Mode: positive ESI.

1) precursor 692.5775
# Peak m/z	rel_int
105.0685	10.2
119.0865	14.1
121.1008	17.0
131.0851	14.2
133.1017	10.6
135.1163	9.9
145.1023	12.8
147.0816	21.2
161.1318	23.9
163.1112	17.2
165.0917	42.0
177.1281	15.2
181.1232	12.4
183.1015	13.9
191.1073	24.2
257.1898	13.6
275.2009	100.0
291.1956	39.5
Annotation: Ion C42H78NO6+, likely [M+NH4]+ of C42H74O6; structure open. Confidence 0.73. tR 1151 s.
Assigned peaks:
- m/z 291.1956 C18H27O3+
- m/z 275.2009 C18H27O2+
- m/z 257.1898 C18H25O+
- m/z 191.1073 C12H15O2+
- m/z 183.1015 C10H15O3+
- m/z 163.1112 C11H15O+
- m/z 131.0851 C10H11+

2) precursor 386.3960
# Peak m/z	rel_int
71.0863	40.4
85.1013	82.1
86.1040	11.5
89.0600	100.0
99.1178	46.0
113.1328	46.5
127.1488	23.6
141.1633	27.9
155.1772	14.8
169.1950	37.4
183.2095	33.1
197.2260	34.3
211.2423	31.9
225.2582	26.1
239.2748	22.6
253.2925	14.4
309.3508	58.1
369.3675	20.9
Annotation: Ion C24H52NO2+, likely [M+NH4]+ of C24H48O2; structure open. Confidence 0.82. tR 1154 s.
Assigned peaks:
- m/z 309.3508 C22H45+ loss of C2H7NO2
- m/z 225.2582 C16H33+
- m/z 211.2423 C15H31+
- m/z 197.2260 C14H29+
- m/z 183.2095 C13H27+
- m/z 169.1950 C12H25+
- m/z 141.1633 C10H21+
- m/z 113.1328 C8H17+
- m/z 85.1013 C6H13+
- m/z 71.0863 C5H11+

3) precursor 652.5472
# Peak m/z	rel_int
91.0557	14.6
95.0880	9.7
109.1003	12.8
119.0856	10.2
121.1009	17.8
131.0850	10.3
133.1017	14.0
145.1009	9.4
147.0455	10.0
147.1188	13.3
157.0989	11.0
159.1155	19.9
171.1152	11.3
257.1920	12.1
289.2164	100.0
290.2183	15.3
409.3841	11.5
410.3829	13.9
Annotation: Ion C39H74NO6+, likely [M+NH4]+ of C39H70O6; structure open. Confidence 0.79. tR 1155 s.
Assigned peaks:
- m/z 289.2164 C19H29O2+
- m/z 131.0850 C10H11+
- m/z 119.0856 C9H11+
- m/z 109.1003 C8H13+

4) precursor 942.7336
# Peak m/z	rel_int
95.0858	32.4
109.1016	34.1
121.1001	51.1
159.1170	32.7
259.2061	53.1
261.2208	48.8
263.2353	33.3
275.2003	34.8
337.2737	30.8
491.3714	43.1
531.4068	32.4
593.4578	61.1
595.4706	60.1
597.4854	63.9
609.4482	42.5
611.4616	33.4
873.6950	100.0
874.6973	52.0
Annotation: Small ions: 109.1016 C8H13+, 95.0858 C7H11+. Formula: undetermined. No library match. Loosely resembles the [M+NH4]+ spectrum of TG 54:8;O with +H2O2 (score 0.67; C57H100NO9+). tR 1159 s.

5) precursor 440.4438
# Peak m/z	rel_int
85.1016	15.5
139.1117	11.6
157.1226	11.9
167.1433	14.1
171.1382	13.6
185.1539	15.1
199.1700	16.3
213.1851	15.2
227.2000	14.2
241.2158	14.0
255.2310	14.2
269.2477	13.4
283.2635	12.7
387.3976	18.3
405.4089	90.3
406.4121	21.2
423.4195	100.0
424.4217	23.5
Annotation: Probably FA 28:1, C28H54O2, as [M+NH4]+. Confidence 0.82. tR 1153 s.
Assigned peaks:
- m/z 423.4195 C28H55O2+ loss of NH3
- m/z 405.4089 C28H53O+ loss of H2O + NH3
- m/z 387.3976 C28H51+ loss of 2 H2O + NH3
- m/z 283.2635 C18H35O2+
- m/z 269.2477 C17H33O2+
- m/z 255.2310 C16H31O2+
- m/z 241.2158 C15H29O2+
- m/z 227.2000 C14H27O2+
- m/z 213.1851 C13H25O2+
- m/z 185.1539 C11H21O2+
- m/z 171.1382 C10H19O2+
- m/z 167.1433 C11H19O+
- m/z 157.1226 C9H17O2+
- m/z 139.1117 C9H15O+
- m/z 85.1016 C6H13+

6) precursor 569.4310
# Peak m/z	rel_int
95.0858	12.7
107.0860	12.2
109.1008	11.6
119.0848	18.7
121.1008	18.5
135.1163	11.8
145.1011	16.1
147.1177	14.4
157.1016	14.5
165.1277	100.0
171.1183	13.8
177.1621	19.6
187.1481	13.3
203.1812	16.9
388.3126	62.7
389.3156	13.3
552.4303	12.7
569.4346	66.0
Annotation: Ion C40H57O2+, likely [M+H]+ of C40H56O2; structure open. Likely class: Prenol lipids. Confidence 0.81. tR 1154 s.
Chance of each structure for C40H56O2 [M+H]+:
- Zeaxanthin, CC(C=CC=C(C)C=CC1=C(C)CC(O)CC1(C)C)=CC=CC=C(C)C=CC=C(C)C=CC1=C(C)CC(O)CC1(C)C, p=0.26
- Cryptoflavin, CC(C=CC=C(C)C=CC1=C(C)CC(O)CC1(C)C)=CC=CC=C(C)C=CC=C(C)C1C=C2C(C)(C)CCCC2(C)O1, p=0.07
- CC(C=CC1=C(C)CCCC1(C)C)=CC=CC(C)=CCOC(=O)C=C(C)C=CC=C(C)C=CC1=C(C)CCCC1(C)C, p=0.05
- CC(C=CC=C(C)C=CC1=C(C)C(=O)C(O)CC1(C)C)=CC=CC=C(C)C=CC=C(C)CCC1=C(C)CCCC1(C)C, p=0.04
- 5,8-Epoxy-5,8-dihydro-beta,beta-caroten-3-ol, CC(C=CC=C(C)C=CC1=C(C)CCCC1(C)C)=CC=CC=C(C)C=CC=C(C)C1C=C2C(C)(C)CC(O)CC2(C)O1, p=0.04
- other, p=0.54
Assigned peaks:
- m/z 569.4346 C40H57O2+ precursor
- m/z 552.4303 C40H56O+•
- m/z 388.3126 C29H40+•
- m/z 187.1481 C14H19+
- m/z 165.1277 C11H17O+
- m/z 157.1016 C12H13+
- m/z 119.0848 C9H11+
- m/z 109.1008 C8H13+
- m/z 107.0860 C8H11+
- m/z 95.0858 C7H11+

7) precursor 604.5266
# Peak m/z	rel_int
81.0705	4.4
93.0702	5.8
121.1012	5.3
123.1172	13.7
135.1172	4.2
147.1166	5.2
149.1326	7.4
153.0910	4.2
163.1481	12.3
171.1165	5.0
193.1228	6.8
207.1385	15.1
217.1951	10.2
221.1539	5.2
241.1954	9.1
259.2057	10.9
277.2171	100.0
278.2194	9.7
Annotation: Tentatively CCC=CCC=CCC=CCC=CCCCCC(=O)OC(CCCCCC)CCCCCCCCCCCCC(=O)O or a related isomer (C38H66O4, [M+NH4]+). Likely class: Fatty Acyls. Confidence 0.51. tR 1155 s.
Assigned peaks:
- m/z 277.2171 C18H29O2+
- m/z 259.2057 C18H27O+
- m/z 241.1954 C18H25+
- m/z 221.1539 C14H21O2+
- m/z 217.1951 C16H25+
- m/z 207.1385 C13H19O2+
- m/z 193.1228 C12H17O2+
- m/z 171.1165 C13H15+
- m/z 163.1481 C12H19+
- m/z 153.0910 C9H13O2+
- m/z 149.1326 C11H17+
- m/z 123.1172 C9H15+
- m/z 93.0702 C7H9+
- m/z 81.0705 C6H9+

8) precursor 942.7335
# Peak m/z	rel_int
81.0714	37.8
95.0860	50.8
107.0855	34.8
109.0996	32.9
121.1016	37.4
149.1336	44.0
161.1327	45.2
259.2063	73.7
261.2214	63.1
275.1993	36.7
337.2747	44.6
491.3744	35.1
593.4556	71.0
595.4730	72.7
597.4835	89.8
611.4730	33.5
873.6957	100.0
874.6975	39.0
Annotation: Small ions: 107.0855 C8H11+, 95.0860 C7H11+. Formula: undetermined. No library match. tR 1160 s.

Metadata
Source given for the study: eudicotyledons
MS platform: Maxis II q-TOF
Preparation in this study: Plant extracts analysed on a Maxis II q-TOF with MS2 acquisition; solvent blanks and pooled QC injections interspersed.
Title: Various plant parts
MassIVE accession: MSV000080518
